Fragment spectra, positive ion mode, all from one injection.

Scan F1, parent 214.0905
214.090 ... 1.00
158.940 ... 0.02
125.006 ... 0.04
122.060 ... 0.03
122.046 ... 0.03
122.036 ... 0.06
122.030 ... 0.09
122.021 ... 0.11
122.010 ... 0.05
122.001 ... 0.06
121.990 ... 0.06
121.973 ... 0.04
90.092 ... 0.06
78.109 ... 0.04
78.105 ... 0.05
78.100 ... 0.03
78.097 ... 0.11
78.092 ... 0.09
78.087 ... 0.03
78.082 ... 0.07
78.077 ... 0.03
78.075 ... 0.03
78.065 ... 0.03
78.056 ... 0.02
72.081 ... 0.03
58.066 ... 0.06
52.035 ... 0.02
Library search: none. No confident formula. By mass alone: 90.092 C4H12NO+, 78.056 C2H8NO2+, 72.081 C4H10N+, 58.066 C3H8N+. Retention time: 1.1 min.

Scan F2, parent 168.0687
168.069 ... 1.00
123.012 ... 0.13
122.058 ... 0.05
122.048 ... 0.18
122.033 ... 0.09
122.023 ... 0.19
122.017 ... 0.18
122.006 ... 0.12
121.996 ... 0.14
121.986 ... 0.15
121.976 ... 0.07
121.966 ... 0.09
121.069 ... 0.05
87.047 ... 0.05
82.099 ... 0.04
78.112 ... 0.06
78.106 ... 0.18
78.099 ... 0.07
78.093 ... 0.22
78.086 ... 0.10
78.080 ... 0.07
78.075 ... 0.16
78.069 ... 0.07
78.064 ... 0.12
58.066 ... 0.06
Best ion formula, uncertain: C5H14NO3S+. Possibly formed in the source. Some main peaks are unassigned, so the spectrum may be mixed. Retention time: 1.4 min.

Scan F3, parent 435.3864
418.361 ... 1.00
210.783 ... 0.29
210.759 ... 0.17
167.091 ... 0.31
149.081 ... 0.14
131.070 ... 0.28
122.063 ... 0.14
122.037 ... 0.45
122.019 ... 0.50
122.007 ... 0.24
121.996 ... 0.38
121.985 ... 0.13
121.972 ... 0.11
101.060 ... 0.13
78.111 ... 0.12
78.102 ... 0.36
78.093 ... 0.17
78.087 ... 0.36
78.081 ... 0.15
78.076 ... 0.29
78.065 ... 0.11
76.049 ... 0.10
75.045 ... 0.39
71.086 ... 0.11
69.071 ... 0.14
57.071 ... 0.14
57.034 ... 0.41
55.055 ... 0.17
Best ion formula, uncertain: C24H52NO5+. What was isolated is the M+1 isotope of that ion. Retention time: 2.5 min.

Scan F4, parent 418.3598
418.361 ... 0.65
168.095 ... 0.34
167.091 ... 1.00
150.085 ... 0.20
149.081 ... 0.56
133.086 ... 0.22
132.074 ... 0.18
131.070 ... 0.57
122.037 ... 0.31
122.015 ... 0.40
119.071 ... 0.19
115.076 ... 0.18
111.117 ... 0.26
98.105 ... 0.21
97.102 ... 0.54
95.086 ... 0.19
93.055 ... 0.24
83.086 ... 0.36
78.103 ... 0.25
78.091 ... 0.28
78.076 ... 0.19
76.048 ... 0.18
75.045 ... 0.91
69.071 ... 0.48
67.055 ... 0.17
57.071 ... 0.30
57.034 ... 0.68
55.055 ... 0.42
Ion C24H49O5+, likely [M+H]+ of C24H48O5; structure open. What was isolated is the M+1 isotope of that ion. Retention time: 2.5 min.

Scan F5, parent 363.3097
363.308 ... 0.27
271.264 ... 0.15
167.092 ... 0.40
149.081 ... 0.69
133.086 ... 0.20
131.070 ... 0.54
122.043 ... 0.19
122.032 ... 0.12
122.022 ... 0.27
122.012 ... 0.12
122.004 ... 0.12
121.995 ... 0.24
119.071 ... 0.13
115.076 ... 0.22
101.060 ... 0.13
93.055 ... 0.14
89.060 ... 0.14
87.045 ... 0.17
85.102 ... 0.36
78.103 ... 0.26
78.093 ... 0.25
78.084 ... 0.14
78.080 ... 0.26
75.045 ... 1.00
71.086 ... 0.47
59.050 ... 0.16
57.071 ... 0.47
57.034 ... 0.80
Ion C20H43O5+, likely [M+H]+ of C20H42O5; structure open. Retention time: 2.6 min.
Annotated peaks: 57.034 C3H5O+; 57.071 C4H9+; 59.050 C3H7O+; 71.086 C5H11+; 75.045 C3H7O2+; 85.102 C6H13+; 87.045 C4H7O2+; 93.055 C3H9O3+; 101.060 C5H9O2+; 115.076 C6H11O2+; 119.071 C5H11O3+; 131.070 C6H11O3+; 149.081 C6H13O4+; 167.092 C6H15O5+; 271.264 C17H35O2+ (loss of C3H8O3); 363.308 precursor
Structure candidates for C20H42O5 [M+H]+, most likely first: 3-(2-hydroxy-3-tetradecoxypropoxy)propane-1,2-diol, CCCCCCCCCCCCCCOCC(O)COCC(O)CO 0.50; something else 0.50

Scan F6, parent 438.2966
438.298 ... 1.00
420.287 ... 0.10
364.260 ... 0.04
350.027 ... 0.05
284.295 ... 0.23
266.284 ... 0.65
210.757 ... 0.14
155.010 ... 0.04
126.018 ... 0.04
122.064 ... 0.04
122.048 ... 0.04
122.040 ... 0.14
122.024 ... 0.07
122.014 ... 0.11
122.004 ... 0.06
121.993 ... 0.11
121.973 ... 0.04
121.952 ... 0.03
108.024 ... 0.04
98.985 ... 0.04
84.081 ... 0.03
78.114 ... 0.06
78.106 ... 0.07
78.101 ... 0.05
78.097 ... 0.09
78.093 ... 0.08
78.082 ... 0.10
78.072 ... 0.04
The ion is C21H45NO6P+. Retention time: 2.9 min.

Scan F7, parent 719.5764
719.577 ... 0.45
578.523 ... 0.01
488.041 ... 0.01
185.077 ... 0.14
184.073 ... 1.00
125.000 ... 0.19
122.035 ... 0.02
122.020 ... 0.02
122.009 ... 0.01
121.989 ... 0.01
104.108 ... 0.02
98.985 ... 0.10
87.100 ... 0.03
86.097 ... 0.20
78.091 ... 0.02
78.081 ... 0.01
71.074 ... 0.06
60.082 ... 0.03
Lipid PC O-32:1 (C40H80NO7P, [M+H]+); chains and positions are not fixed. What was isolated is the M+1 isotope of that ion. Retention time: 3.1 min.

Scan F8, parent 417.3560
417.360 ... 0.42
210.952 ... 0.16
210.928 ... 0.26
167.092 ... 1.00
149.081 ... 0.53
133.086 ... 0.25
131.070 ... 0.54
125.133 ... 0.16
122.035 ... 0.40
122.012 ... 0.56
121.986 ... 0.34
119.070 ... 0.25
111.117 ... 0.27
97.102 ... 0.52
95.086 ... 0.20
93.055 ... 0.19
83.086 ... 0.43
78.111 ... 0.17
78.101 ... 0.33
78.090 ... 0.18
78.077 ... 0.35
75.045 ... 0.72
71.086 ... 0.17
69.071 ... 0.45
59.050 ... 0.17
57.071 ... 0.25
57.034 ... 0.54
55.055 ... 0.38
Ion C24H49O5+, likely [M+H]+ of C24H48O5; structure open. Retention time: 3.4 min.
Annotated peaks: 55.055 C4H7+; 57.034 C3H5O+; 57.071 C4H9+; 59.050 C3H7O+; 69.071 C5H9+; 71.086 C5H11+; 75.045 C3H7O2+; 83.086 C6H11+; 93.055 C3H9O3+; 95.086 C7H11+; 97.102 C7H13+; 111.117 C8H15+; 119.070 C5H11O3+; 125.133 C9H17+; 131.070 C6H11O3+; 167.092 C6H15O5+; 417.360 precursor
Structure candidates for C24H48O5 [M+H]+, most likely first: CCCCCCCCC=CCCCCCCCCOCC(O)COCC(O)CO 0.44; CCCCCCCCC=CCCCCCCCCOC(CO)COCC(O)CO 0.12; something else 0.44

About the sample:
Species: Mus musculus
Mass spectrometer: Thermo Q Exactive HF hybrid Orbitrap
Sample metadata: material: cultured cells; treatment: DON (6-diazo-5-oxo-L-norleucine); chromatography: HILIC; SeQuant ZIC- pHILIC (150 x 2.1mm, 5um)
Dataset: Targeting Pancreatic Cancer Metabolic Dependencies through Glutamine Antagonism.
